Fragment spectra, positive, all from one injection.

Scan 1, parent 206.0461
(206.0457 999) precursor,
(146.9721 456) C2H4NaO4S+ loss of C3H9N,
(86.0966 139) C5H12N+,
(144.1382 93),
(188.1279 89),
(114.0552 65) C5H8NO2+ loss of H5NaO2S,
(165.0079 34),
(132.8893 33),
(134.0188 33),
(147.0469 25),
(128.9508 24),
(142.0348 20),
(174.0872 19),
(126.0889 18)
Annotation: Ion C5H13NNaO4S+, likely [M+Na]+ of C5H13NO4S; structure open. Class: Organic sulfuric acids and derivatives. RT = 0.3 min.
Structure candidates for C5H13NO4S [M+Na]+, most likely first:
  choline sulfate, C[N+](C)(C)CCOS(=O)(=O)[O-], p=0.32
  something else, p=0.68

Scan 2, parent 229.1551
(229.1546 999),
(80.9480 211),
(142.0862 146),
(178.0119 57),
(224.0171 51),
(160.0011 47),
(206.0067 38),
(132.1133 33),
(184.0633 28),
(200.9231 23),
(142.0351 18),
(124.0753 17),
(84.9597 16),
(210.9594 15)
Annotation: Tentative composition C11H21N2O3+. A better scan would help confirm this. RT = 0.4 min

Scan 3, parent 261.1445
(86.0965 999) C5H12N+,
(144.1019 496) C7H14NO2+,
(261.1446 388) precursor,
(148.0603 250) C5H10NO4+,
(118.0861 103) C5H12NO2+,
(215.1391 82) C10H19N2O3+ loss of CH2O2,
(84.0443 78) C4H6NO+,
(130.0495 66) C5H8NO3+,
(102.0553 42) C4H8NO2+,
(191.9511 40),
(132.1020 38),
(88.1122 38),
(197.1284 36),
(214.9037 34)
Annotation: [M+H]+ of C11H20N2O5; a weak lead is Leu-Glu, CC(C)CC(N)C(=O)NC(CCC(=O)O)C(=O)O or something close to it. Class: Carboxylic acids and derivatives. RT = 0.4 min

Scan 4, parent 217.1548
(217.1546 999) precursor,
(112.0756 101) C6H10NO+,
(116.0706 42) C5H10NO2+,
(158.0811 35) C7H12NO3+ loss of C3H9N,
(171.1493 24) C9H19N2O+ loss of CH2O2,
(199.9786 23),
(128.9508 21),
(129.0738 21),
(115.0866 19) C5H11N2O+,
(118.0862 17) C5H12NO2+ loss of C5H9NO,
(76.0396 16) C2H6NO2+,
(85.0762 16) C4H9N2+,
(146.9611 16),
(171.0137 15)
Annotation: Ion C10H21N2O3+, likely [M+H]+ of C10H20N2O3; structure open. RT = 0.4 min.
Structure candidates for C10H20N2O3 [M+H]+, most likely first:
  2-(ethylamino)-5-oxo-5-(propylamino)pentanoic acid, CCCNC(=O)CCC(NCC)C(=O)O, p=0.29
  something else, p=0.71

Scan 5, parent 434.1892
(434.1889 999) precursor,
(169.0971 245) C8H13N2O2+,
(201.0688 123) C8H13N2O2S+,
(127.0864 110) C6H11N2O+,
(323.1569 79) C12H27N4O2S2+,
(257.1972 67) C12H25N4O2+,
(392.1787 55) C15H30N5O3S2+ loss of C2H2O,
(240.1703 48) C12H22N3O2+,
(306.1302 44) C12H24N3O2S2+,
(416.1788 41) C17H30N5O3S2+ loss of H2O,
(112.0392 40) C5H6NO2+,
(272.1437 33),
(332.1599 32),
(183.1123 30) C9H15N2O2+
Annotation: Tentative composition C17H32N5O4S2+. RT = 0.5 min

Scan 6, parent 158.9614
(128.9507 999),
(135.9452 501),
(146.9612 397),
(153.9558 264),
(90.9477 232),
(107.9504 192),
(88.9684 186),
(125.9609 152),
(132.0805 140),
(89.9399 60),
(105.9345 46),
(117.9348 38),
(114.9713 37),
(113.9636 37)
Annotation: Reads as inorganic or metal-containing ion. RT = 0.6 min

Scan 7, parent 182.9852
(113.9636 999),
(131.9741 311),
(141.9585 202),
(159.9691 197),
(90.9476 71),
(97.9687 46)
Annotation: Reads as inorganic or metal-containing ion. RT = 1.0 min

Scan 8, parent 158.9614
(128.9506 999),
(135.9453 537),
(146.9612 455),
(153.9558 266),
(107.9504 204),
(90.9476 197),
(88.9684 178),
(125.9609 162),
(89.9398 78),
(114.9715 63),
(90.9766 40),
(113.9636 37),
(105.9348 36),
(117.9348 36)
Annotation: Reads as inorganic or metal-containing ion. RT = 1.6 min

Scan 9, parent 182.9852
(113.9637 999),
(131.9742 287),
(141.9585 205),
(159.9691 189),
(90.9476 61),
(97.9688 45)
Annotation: Reads as inorganic or metal-containing ion. RT = 1.8 min

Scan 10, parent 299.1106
(299.1100 999) precursor,
(213.0732 337) C8H14NaO5+ loss of C4H6O2,
(195.0628 156) C8H12NaO4+,
(211.0278 28),
(229.0378 24),
(263.1645 22),
(131.0595 22),
(127.0369 21) C4H8NaO3+,
(164.0723 19)
Annotation: [M+Na]+ of C12H20O7, probably 3R-[3R-(3R-Hydroxybutyryloxy)-butyryloxy)buteric acid, CC(O)CC(=O)OC(C)CC(=O)OC(C)CC(=O)O. RT = 2.8 min.
Structure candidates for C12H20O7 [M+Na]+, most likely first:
  3R-[3R-(3R-Hydroxybutyryloxy)-butyryloxy)buteric acid, CC(O)CC(=O)OC(C)CC(=O)OC(C)CC(=O)O, p=0.70
  something else, p=0.30

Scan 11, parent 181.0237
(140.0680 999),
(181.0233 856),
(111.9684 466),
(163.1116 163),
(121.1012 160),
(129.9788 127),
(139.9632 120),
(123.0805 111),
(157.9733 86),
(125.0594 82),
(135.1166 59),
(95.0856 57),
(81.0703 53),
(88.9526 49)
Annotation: No annotation. RT = 2.8 min

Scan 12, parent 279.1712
(86.0965 999) C5H12N+,
(166.0861 156) C9H12NO2+,
(120.0807 119) C8H10N+,
(279.1733 46) precursor
Annotation: [M+H]+ of C15H22N2O3; a weak lead is H-Leu-Phe-OH, CC(C)CC(N)C(=O)NC(Cc1ccccc1)C(=O)O or something close to it. Class: Carboxylic acids and derivatives. RT = 2.8 min.
Structure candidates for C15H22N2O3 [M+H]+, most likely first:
  H-Leu-Phe-OH, CC(C)CC(N)C(=O)NC(Cc1ccccc1)C(=O)O, p=0.53
  H-Ile-Phe, CCC(C)C(N)C(=O)NC(Cc1ccccc1)C(=O)O, p=0.06
  something else, p=0.41

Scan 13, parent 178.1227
(105.0699 999) C8H9+ (piece *CCc1ccccc1),
(122.0964 510) C8H12N+ (piece *NCCc1ccccc1),
(178.1225 502) precursor,
(119.0491 178) C8H7O+ loss of C3H9N,
(91.0541 42) C7H7+ benzyl/tropylium
Annotation: [M+H]+ of C11H15NO, probably N-Phenethylpropionamide, CCC(=O)NCCc1ccccc1. Class: Benzene and substituted derivatives. RT = 3.1 min.
Structure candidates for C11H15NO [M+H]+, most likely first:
  N-Phenethylpropionamide, CCC(=O)NCCc1ccccc1, p=0.77
  something else, p=0.23

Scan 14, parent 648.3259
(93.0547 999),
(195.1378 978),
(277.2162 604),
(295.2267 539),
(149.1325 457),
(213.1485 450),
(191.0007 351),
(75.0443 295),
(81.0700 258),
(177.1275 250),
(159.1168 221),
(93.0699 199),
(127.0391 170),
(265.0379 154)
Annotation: Small ions: 159.1168 C12H15+, 149.1325 C11H17+, 127.0391 C6H7O3+, 93.0699 C7H9+, 93.0547 C3H9O3+, 81.0700 C6H9+, 75.0443 C3H7O2+. RT = 3.2 min

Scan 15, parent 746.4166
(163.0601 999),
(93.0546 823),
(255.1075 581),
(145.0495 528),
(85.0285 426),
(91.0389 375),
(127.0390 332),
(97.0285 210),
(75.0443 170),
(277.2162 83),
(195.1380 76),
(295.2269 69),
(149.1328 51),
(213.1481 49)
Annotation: Small ions: 163.0601 C6H11O5+, 149.1328 C11H17+, 145.0495 C6H9O4+, 127.0390 C6H7O3+, 97.0285 C5H5O2+, 93.0546 C3H9O3+, 91.0389 C3H7O3+, 85.0285 C4H5O2+, 75.0443 C3H7O2+. Commonly read as 163.0601 (hexose oxonium), though other structures fit. RT = 3.2 min

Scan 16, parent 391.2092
(391.2088 999) precursor,
(149.0233 255) C8H5O3+,
(373.1988 123) C20H30NaO5+ loss of H2O,
(167.0340 38) C8H7O4+,
(195.0985 12) C9H16NaO3+,
(326.0134 10),
(385.4323 10),
(292.2018 9),
(78.9439 8)
Annotation: Tentative composition C20H32NaO6+. RT = 3.3 min

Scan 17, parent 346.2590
(121.1012 999) C9H13+,
(275.2006 570) C18H27O2+ loss of H9NO3,
(193.1223 503),
(147.1168 440) C11H15+,
(175.1118 379) C12H15O+,
(81.0700 367) C6H9+,
(157.1012 344) C12H13+,
(133.1012 292) C10H13+,
(91.0543 286) C7H7+,
(177.1274 282) C12H17O+,
(119.0855 270) C9H11+,
(79.0544 265) C6H7+,
(293.2109 257) C18H29O3+ loss of 2 H2O + NH3,
(93.0699 250) C7H9+
Annotation: Ion C18H36NO5+, likely [M+NH4]+ of C18H32O5; structure open. RT = 3.5 min

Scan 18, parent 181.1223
(181.1222 999) precursor,
(135.1167 211) C10H15+ loss of CH2O2,
(140.0681 186),
(163.1117 168) C11H15O+ loss of H2O,
(107.0855 101) C8H11+ loss of C3H6O2,
(121.1011 77) C9H13+ loss of C2H4O2,
(145.1009 52) C11H13+ loss of 2 H2O,
(95.0855 48) C7H11+ loss of C4H6O2,
(111.9683 47),
(93.0699 40) C7H9+ loss of C4H8O2,
(139.0755 34) C8H11O2+ loss of C3H6,
(125.0595 28) C7H9O2+ loss of C4H8,
(123.0803 25) C8H11O+ loss of C3H6O,
(81.0700 22) C6H9+
Annotation: [M+H]+ of C11H16O2, probably Dihydroactinidiolide, CC1(C)CCCC2(C)OC(=O)C=C12. Class: Benzofurans. RT = 3.7 min.
Structure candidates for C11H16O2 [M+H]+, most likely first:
  Dihydroactinidiolide, CC1(C)CCCC2(C)OC(=O)C=C12, p=0.81
  something else, p=0.19

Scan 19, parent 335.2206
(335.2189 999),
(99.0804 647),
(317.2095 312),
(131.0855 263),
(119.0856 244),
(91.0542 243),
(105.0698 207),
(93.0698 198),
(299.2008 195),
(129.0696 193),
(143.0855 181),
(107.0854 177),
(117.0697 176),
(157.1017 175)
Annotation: Precursor loses H2O to 317.2095. Small ions: 157.1017 C12H13+, 143.0855 C11H11+, 131.0855 C10H11+, 129.0696 C10H9+, 119.0856 C9H11+, 117.0697 C9H9+, 107.0854 C8H11+, 105.0698 C8H9+, 99.0804 C6H11O+, 93.0698 C7H9+, 91.0542 C7H7+. Commonly read as 91.0542 (benzyl or tropylium), though other structures fit. RT = 3.9 min

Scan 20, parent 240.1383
(105.0699 999) C8H9+ (piece *CCc1ccccc1),
(122.0964 569) C8H12N+ (piece *NCCc1ccccc1),
(240.1385 268) precursor,
(91.0542 213) C7H7+ benzyl/tropylium
Annotation: [M+H]+ of C16H17NO, probably 2-phenyl-N-(2-phenylethyl)acetamide, O=C(Cc1ccccc1)NCCc1ccccc1. Class: Benzene and substituted derivatives. RT = 4.0 min.
Structure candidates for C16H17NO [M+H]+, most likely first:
  2-phenyl-N-(2-phenylethyl)acetamide, O=C(Cc1ccccc1)NCCc1ccccc1, p=0.72
  something else, p=0.28

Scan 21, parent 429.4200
(276.2683 999) C19H34N+,
(429.4200 685) precursor,
(208.2059 348) C14H26N+,
(149.1326 239) C11H17+,
(81.0700 223) C6H9+,
(95.0855 218) C7H11+,
(109.1012 190) C8H13+,
(135.1167 172) C10H15+,
(140.1433 132) C9H18N+,
(138.1275 112) C9H16N+,
(123.1167 110) C9H15+,
(107.0854 77) C8H11+,
(121.1008 76) C9H13+,
(84.0808 66) C5H10N+
Annotation: [M+H]+ of C29H52N2; a weak lead is CC(C)=CCNCCCCN(CC=C(C)C)CC1C(C)=CCC2C(C)(C)CCCC12C or something close to it. RT = 4.1 min.
Structure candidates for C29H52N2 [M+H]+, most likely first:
  CC(C)=CCNCCCCN(CC=C(C)C)CC1C(C)=CCC2C(C)(C)CCCC12C, p=0.19
  CC(C)=CCCC(C)=CCCC(C)=CCNCCCCNCC=C(C)CCC=C(C)C (in silico), p=0.10
  something else, p=0.71

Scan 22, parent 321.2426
(303.2321 999) C20H31O2+ loss of H2O,
(321.2415 198) precursor,
(275.2374 191) C19H31O+ loss of CH2O2,
(107.0856 136) C8H11+,
(143.0702 86) C7H11O3+,
(95.0855 76) C7H11+,
(81.0700 66) C6H9+,
(79.0544 64) C6H7+,
(285.2214 62) C20H29O+ loss of 2 H2O,
(133.1012 59) C10H13+,
(205.1225 53) C13H17O2+,
(163.1118 49) C11H15O+,
(119.0858 48) C9H11+,
(191.1421 45) C13H19O+
Annotation: [M+H]+ of C20H32O3; a weak lead is 12,15-Epoxy-13,14-dimethyloctadeca-12,14,16-trienoic acid, CC=Cc1oc(CCCCCCCCCCC(=O)O)c(C)c1C or something close to it. RT = 4.3 min.
Structure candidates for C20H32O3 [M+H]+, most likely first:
  12,15-Epoxy-13,14-dimethyloctadeca-12,14,16-trienoic acid, CC=Cc1oc(CCCCCCCCCCC(=O)O)c(C)c1C, p=0.56
  6-Oxocativic acid, CC1=CC(=O)C2C(C)(C)CCCC2(C)C1CCC(C)CC(=O)O, p=0.06
  something else, p=0.38

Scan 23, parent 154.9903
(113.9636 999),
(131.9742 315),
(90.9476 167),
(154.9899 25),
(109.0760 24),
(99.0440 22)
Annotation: Reads as iron adduct ion (FeC4H7N2O+). RT = 4.3 min

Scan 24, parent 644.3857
(285.2422 999) C17H33O3+,
(211.2055 267) C14H27O+,
(303.2528 264) C17H35O4+,
(95.0856 121) C7H11+,
(85.0285 87) C4H5O2+,
(91.0390 83) C3H7O3+,
(109.1013 81) C8H13+,
(163.0602 80) C6H11O5+,
(145.0497 77) C6H9O4+,
(81.0700 66) C6H9+,
(85.1014 58) C6H13+,
(123.1168 57) C9H15+,
(97.0284 51) C5H5O2+,
(229.2160 45) C14H29O2+
Annotation: Tentative composition C29H58NO14+. RT = 4.4 min

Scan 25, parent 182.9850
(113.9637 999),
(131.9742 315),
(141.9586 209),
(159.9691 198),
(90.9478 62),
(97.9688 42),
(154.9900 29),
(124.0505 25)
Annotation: Reads as inorganic or metal-containing ion. RT = 4.5 min

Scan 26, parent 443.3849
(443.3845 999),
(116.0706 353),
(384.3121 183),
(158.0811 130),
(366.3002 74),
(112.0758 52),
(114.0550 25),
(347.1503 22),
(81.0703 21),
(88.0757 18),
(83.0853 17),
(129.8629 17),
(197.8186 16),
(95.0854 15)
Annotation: Precursor loses C3H9N to 384.3121. Formula candidates: C25H51N2O4+ 0.85. If right, neutral C25H50N2O4, [M+H]+. Assuming C25H51N2O4+: main product ions: 384.3121 C22H42NO4+, 366.3002 C22H40NO3+, 158.0811 C7H12NO3+, 116.0706 C5H10NO2+, 114.0550 C5H8NO2+, 112.0758 C6H10NO+, 95.0854 C7H11+, 88.0757 C4H10NO+, 83.0853 C6H11+, 81.0703 C6H9+. RT = 4.6 min

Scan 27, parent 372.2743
(277.1798 999) C17H25O3+ loss of C3H13NO2,
(137.0593 275) C8H9O2+,
(295.1898 239) C17H27O4+ loss of C3H11NO,
(231.1748 65),
(249.1841 64),
(115.0856 51),
(203.1803 50) C15H23+,
(106.8609 47),
(132.0724 45),
(107.1048 44)
Annotation: Tentative composition C20H38NO5+. RT = 4.6 min

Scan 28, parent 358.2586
(277.1799 999) C17H25O3+ loss of C2H11NO2,
(137.0599 335) C8H9O2+,
(295.1897 294) C17H27O4+ loss of C2H9NO,
(249.1835 126),
(111.0440 78) C6H7O2+,
(95.0852 69) C7H11+,
(231.1727 67),
(81.0701 57) C6H9+,
(101.9179 51),
(122.1068 50)
Annotation: [M+NH4]+ of C19H32O5; a weak lead is COC(=O)CCCCCCCCCCC1(OC)OC(=O)C(C)=C1C or something close to it. RT = 4.6 min.
Structure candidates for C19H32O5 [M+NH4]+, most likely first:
  COC(=O)CCCCCCCCCCC1(OC)OC(=O)C(C)=C1C, p=0.42
  COC1(OC)CC(=O)C(CCCCCCCCCCO)=C(C)C1=O, p=0.04
  something else, p=0.54

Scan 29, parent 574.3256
(313.2735 999) C19H37O3+,
(239.2366 256) C16H31O+,
(95.0855 141) C7H11+,
(85.1014 94) C6H13+,
(109.1012 85) C8H13+,
(331.2852 83) C19H39O4+,
(81.0700 72) C6H9+,
(97.1012 69) C7H13+,
(83.0856 57) C6H11+,
(257.2479 56) C16H33O2+,
(123.1167 49) C9H15+,
(539.2871 39),
(111.1170 26),
(191.0012 25)
Annotation: Tentatively the lipid SQMG 16:0 (C25H48O11S, [M+NH4]+). RT = 4.8 min

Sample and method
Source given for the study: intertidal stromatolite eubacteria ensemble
MS platform: Q Exactive
Preparation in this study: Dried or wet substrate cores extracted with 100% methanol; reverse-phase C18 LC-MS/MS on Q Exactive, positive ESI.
Sample metadata: core depth: bottom; time: day 2; setting: Middle of pool; method: C18 reverse phase, positive ESI, Q Exactive; extract: methanol (100%); material: stromatolite substrate core
Project: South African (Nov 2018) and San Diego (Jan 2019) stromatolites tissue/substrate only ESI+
